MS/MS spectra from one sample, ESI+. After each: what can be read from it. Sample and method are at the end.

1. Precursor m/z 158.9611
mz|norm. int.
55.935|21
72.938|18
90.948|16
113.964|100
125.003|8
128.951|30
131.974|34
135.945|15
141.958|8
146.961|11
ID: Likely inorganic or metal-containing ion. Confidence 0.80. RT 122 s.

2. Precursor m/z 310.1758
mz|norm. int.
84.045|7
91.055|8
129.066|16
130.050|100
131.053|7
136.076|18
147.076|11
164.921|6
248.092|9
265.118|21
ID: Ion C15H24N3O4+, likely [M+NH4]+ of C15H20N2O4; structure open. Class: Carboxylic acids and derivatives. Confidence 0.81. RT 116 s.
Structure candidates for C15H20N2O4 [M+NH4]+, most likely first: Phenyl-butyryl-glutamine, NC(=O)CCC(NC(=O)CCCc1ccccc1)C(=O)O: 0.14 | something else: 0.86
Peak assignments: m/z 84.045 C4H6NO+ | m/z 91.055 C7H7+ | m/z 129.066 C5H9N2O2+ | m/z 130.050 C5H8NO3+ | m/z 136.076 C8H10NO+ | m/z 147.076 C5H11N2O3+ | m/z 265.118 C13H17N2O4+

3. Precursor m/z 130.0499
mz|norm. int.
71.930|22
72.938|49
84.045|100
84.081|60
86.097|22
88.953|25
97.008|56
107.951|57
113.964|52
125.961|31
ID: Composition C5H8NO3+; not identified further. Possibly formed in the source. Some main peaks are unassigned, so the spectrum may be mixed. RT 115 s.

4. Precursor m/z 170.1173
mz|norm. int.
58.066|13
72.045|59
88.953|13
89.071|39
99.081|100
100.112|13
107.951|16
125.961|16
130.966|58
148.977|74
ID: Ion C9H16NO2+, likely [M+H]+ of C9H15NO2; structure open. Some main peaks are unassigned, so the spectrum may be mixed. RT 121 s.

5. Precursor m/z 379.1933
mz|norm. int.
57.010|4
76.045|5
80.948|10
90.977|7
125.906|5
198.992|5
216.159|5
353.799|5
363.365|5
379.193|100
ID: Composition C15H32NaO9+; not identified further. Another ion of the same compound would help confirm this. RT 116 s.

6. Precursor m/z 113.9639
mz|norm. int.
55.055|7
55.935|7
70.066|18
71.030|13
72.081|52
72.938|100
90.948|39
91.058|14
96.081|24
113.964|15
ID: Probably not a sample metabolite as such: iron adduct ion, FeC2H4NO+. This scan alone may not settle the call. Confidence 0.95. RT 119 s.

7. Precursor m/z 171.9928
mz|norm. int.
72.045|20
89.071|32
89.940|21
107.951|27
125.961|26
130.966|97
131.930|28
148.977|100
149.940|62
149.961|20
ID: Likely inorganic or metal-containing ion. Confidence 0.80. RT 118 s.

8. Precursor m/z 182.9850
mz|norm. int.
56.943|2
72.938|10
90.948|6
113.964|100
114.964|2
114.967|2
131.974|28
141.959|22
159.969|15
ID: Likely inorganic or metal-containing ion. Confidence 0.80. RT 116 s.

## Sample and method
Species: Homo sapiens
Acquired on: Q Exactive
This injection: material: blood plasma
Project: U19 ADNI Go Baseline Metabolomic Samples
Keywords: plasma
